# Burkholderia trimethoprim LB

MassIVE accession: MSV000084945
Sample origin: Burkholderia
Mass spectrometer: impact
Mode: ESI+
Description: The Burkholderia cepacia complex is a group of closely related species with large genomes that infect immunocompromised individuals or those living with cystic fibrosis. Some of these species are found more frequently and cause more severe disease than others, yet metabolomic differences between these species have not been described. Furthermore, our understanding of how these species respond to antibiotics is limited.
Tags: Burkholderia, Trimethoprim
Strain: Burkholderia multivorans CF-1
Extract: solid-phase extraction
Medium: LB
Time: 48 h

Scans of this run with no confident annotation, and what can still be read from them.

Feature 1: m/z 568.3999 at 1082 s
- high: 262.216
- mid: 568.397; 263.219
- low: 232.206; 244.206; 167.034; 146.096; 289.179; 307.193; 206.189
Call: Tentative formulas, best first: C35H54NO5+, score 0.33. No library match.

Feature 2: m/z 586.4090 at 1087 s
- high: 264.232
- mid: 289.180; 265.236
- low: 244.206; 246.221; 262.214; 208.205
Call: Tentative formulas, best first: C35H56NO6+, score 0.83. Under C35H56NO6+: peaks explained: 289.180 C18H25O3+, 264.232 C17H30NO+, 246.221 C17H28N+, 244.206 C17H26N+, 208.205 C14H26N+. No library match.

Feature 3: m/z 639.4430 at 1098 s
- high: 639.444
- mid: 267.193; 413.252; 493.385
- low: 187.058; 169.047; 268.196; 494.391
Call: [M+Na]+ of C34H64O9; a weak lead is CCCCCCCCCCCC(CC(=O)O)OC(=O)CC(CCCCCCCCCCC)OC1OC(C)C(O)C(O)C1O or something close to it. Confidence 0.60.
Structure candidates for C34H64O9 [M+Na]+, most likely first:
  CCCCCCCCCCCC(CC(=O)O)OC(=O)CC(CCCCCCCCCCC)OC1OC(C)C(O)C(O)C1O, p=60%
  other, p=40%
Peak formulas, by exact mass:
  m/z 639.444 precursor
  m/z 493.385 C28H54NaO5+
  m/z 267.193 C14H28NaO3+
  m/z 187.058 C6H12NaO5+
  m/z 169.047 C6H10NaO4+

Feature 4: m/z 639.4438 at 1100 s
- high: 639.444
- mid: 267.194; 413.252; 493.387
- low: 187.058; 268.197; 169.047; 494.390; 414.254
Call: [M+Na]+ of C34H64O9; a weak lead is CCCCCCCCCCCC(CC(=O)O)OC(=O)CC(CCCCCCCCCCC)OC1OC(C)C(O)C(O)C1O or something close to it. Confidence 0.60.
Structure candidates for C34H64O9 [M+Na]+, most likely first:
  CCCCCCCCCCCC(CC(=O)O)OC(=O)CC(CCCCCCCCCCC)OC1OC(C)C(O)C(O)C1O, p=60%
  other, p=40%
Peak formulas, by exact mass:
  m/z 639.444 precursor
  m/z 493.387 C28H54NaO5+
  m/z 267.194 C14H28NaO3+
  m/z 187.058 C6H12NaO5+
  m/z 169.047 C6H10NaO4+

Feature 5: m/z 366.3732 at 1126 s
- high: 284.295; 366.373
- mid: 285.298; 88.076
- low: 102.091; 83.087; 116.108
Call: [M+H]+ of C24H47NO; probably N-cyclohexyloctadecanamide, CCCCCCCCCCCCCCCCCC(=O)NC1CCCCC1 or a near isomer. Confidence 0.78.
Structure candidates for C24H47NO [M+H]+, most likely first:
  N-cyclohexyloctadecanamide, CCCCCCCCCCCCCCCCCC(=O)NC1CCCCC1, p=78%
  other, p=22%
Peak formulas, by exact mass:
  m/z 366.373 precursor
  m/z 284.295 C18H38NO+ loss of C6H10
  m/z 102.091 C5H12NO+
  m/z 88.076 C4H10NO+

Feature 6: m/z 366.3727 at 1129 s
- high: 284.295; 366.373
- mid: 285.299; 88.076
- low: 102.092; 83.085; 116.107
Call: [M+H]+ of C24H47NO; probably N-cyclohexyloctadecanamide, CCCCCCCCCCCCCCCCCC(=O)NC1CCCCC1 or a near isomer. Confidence 0.78.
Structure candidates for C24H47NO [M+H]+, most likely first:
  N-cyclohexyloctadecanamide, CCCCCCCCCCCCCCCCCC(=O)NC1CCCCC1, p=78%
  other, p=22%
Peak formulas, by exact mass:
  m/z 366.373 precursor
  m/z 284.295 C18H38NO+ loss of C6H10
  m/z 102.092 C5H12NO+
  m/z 88.076 C4H10NO+
  m/z 83.085 C6H11+

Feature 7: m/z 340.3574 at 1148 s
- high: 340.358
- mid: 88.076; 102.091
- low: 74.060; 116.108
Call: [M+H]+ of C22H45NO; a weak lead is Docosanamide, CCCCCCCCCCCCCCCCCCCCCC(N)=O or something close to it. Class: Fatty Acyls. Confidence 0.69.
Structure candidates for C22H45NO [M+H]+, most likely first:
  Docosanamide, CCCCCCCCCCCCCCCCCCCCCC(N)=O, p=69%
  amylamine-C17:0, CCCCCCCCCCCCCCCCC(=O)NCCCCC, p=3%
  other, p=28%
Peak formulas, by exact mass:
  m/z 340.358 precursor
  m/z 116.108 C6H14NO+
  m/z 102.091 C5H12NO+
  m/z 88.076 C4H10NO+
  m/z 74.060 C3H8NO+

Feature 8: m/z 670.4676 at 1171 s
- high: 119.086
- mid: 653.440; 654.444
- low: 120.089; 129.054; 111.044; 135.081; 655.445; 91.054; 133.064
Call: Ion formula probably C40H64NO7+. Confidence 0.77.
Peak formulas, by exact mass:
  m/z 653.440 C40H61O7+ loss of NH3
  m/z 119.086 C9H11+

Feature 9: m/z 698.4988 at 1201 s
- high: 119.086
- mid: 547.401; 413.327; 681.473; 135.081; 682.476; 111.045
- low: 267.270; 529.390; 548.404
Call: Ion formula probably C42H68NO7+. Confidence 0.64.
Peak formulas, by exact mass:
  m/z 681.473 C42H65O7+ loss of NH3
  m/z 413.327 C24H45O5+
  m/z 135.081 C9H11O+
  m/z 119.086 C9H11+
  m/z 111.045 C6H7O2+

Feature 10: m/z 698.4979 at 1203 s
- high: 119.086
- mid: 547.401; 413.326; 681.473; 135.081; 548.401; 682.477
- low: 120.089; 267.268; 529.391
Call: Ion formula probably C42H68NO7+. Confidence 0.64.
Peak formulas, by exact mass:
  m/z 681.473 C42H65O7+ loss of NH3
  m/z 413.326 C24H45O5+
  m/z 267.268 C18H35O+
  m/z 135.081 C9H11O+
  m/z 119.086 C9H11+

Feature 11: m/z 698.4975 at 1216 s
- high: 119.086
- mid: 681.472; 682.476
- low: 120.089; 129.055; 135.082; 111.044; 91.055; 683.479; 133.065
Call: C42H68NO7+; most likely C42H64O7 as [M+NH4]+. No structure assigned. Confidence 0.72.
Structure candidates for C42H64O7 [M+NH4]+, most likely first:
  CCCCCCCCCCCCCCCCCC(=O)OCC(O)C1OC(c2ccc(C)c(C)c2)OC2COC(c3ccc(C)c(C)c3)OC21, p=33%
  other, p=67%
Peak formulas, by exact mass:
  m/z 681.472 C42H65O7+ loss of NH3
  m/z 129.055 C6H9O3+
  m/z 119.086 C9H11+

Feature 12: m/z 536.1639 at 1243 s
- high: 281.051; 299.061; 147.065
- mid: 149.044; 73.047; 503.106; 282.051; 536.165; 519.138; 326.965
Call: Mass differences fit NH3 to 519.138. By mass alone: 149.044 C5H9O5+, 147.065 C6H11O4+. Formula: undetermined. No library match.

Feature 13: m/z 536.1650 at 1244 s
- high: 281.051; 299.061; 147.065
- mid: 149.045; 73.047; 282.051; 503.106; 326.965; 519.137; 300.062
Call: By mass alone: 149.045 C5H9O5+, 147.065 C6H11O4+. Formula: undetermined. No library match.
